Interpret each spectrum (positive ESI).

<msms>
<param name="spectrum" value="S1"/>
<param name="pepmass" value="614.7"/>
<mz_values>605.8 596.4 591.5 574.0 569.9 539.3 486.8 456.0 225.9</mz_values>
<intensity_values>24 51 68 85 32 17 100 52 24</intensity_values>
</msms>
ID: Reads as inorganic or metal-containing ion. Estimated probability 0.65. Retention time: 32.8 min. CE 35.

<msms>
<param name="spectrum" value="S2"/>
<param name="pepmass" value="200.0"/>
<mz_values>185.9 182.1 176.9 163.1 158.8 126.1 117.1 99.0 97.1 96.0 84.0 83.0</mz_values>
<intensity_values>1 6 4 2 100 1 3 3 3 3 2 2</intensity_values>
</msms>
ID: Reads as inorganic or metal-containing ion. Estimated probability 0.65. The spectrum may be mixed. Retention time: 32.4 min. CE 35.

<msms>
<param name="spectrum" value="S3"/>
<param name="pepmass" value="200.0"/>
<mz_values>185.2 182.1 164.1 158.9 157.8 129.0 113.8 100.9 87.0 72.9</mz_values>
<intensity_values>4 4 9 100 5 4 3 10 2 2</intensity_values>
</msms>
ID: Reads as inorganic or metal-containing ion. Estimated probability 0.65. Retention time: 32.9 min. CE 35.

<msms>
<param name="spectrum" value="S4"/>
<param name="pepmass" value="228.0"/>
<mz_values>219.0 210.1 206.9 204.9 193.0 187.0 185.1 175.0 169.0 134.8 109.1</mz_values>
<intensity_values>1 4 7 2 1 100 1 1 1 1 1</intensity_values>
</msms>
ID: Reads as inorganic or metal-containing ion. Estimated probability 0.65. Retention time: 31.7 min. CE 35.

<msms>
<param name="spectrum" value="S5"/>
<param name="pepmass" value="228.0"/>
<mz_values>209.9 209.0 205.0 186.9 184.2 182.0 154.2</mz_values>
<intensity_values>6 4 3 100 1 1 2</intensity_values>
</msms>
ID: Reads as inorganic or metal-containing ion. Estimated probability 0.65. Retention time: 32.2 min. CE 35.

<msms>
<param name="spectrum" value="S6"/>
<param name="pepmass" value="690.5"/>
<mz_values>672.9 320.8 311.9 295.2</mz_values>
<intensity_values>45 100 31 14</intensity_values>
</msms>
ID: Reads as inorganic or metal-containing ion. Estimated probability 0.65. Retention time: 31.8 min. CE 35.

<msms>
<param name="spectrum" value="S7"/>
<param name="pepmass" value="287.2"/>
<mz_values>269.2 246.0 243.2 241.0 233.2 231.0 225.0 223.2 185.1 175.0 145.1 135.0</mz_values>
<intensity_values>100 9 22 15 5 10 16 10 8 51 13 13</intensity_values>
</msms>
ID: Best ion formula, uncertain: C16H31O4+. This scan alone may not settle the call. Retention time: 33.0 min. CE 35.

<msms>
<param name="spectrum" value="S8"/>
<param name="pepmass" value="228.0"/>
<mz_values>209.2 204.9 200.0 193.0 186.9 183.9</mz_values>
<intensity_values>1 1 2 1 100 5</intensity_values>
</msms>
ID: Reads as inorganic or metal-containing ion. Estimated probability 0.65. Retention time: 32.1 min. CE 35.

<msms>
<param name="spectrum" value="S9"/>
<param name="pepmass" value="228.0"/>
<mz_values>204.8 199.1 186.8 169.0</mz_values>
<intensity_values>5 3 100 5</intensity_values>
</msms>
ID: Reads as inorganic or metal-containing ion. Estimated probability 0.65. The spectrum may be mixed. Retention time: 31.1 min. CE 35.

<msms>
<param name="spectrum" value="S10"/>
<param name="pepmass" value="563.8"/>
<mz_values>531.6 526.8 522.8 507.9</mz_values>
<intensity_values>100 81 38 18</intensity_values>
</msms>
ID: Reads as inorganic or metal-containing ion. Estimated probability 0.65. Retention time: 31.4 min. CE 35.

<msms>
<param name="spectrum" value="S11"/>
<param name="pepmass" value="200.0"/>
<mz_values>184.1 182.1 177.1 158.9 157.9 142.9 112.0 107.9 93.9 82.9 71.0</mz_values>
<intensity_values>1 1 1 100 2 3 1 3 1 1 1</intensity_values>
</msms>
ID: Reads as inorganic or metal-containing ion. Estimated probability 0.65. Retention time: 32.4 min. CE 35.

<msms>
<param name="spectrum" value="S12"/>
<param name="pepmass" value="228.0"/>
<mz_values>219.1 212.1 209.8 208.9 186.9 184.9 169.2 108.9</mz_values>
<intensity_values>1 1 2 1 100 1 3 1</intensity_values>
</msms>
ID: Reads as inorganic or metal-containing ion. Estimated probability 0.65. Retention time: 30.7 min. CE 35.

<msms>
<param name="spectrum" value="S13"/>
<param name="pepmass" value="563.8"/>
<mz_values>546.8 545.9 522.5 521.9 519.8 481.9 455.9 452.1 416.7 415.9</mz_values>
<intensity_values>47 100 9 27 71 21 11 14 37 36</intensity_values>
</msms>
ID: Reads as inorganic or metal-containing ion. Estimated probability 0.65. Retention time: 32.8 min. CE 35.

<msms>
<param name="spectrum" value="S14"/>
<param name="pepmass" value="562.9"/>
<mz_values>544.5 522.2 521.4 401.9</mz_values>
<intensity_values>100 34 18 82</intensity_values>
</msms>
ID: Reads as inorganic or metal-containing ion. Estimated probability 0.65. Retention time: 31.5 min. CE 35.

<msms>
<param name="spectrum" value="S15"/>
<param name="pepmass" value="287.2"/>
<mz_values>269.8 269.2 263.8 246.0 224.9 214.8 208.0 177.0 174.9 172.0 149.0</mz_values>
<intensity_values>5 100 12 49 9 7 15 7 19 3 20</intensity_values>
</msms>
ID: Best ion formula, uncertain: C16H31O4+. This scan alone may not settle the call. Retention time: 31.3 min. CE 35.

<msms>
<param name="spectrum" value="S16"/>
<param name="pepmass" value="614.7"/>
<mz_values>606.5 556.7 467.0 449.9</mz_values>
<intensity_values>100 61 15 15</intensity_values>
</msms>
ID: Reads as inorganic or metal-containing ion. Estimated probability 0.65. Retention time: 33.0 min. CE 35.

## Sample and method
Instrument: LTQ-FT (Thermo Fisher Scientific)
This injection: a blank or control run
Data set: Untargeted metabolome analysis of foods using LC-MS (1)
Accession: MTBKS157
